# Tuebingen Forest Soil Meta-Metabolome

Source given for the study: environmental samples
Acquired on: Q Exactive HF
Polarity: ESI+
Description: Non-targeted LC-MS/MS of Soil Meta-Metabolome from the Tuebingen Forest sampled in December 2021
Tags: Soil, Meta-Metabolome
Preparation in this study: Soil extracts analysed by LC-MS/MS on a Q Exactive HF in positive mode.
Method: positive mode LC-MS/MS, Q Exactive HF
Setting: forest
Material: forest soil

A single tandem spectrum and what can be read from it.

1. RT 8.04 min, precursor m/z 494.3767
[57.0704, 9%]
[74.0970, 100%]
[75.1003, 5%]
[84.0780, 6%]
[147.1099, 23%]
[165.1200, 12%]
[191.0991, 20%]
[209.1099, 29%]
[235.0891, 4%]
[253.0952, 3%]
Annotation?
By mass alone: 74.0970 C4H12N+, 57.0704 C4H9+.
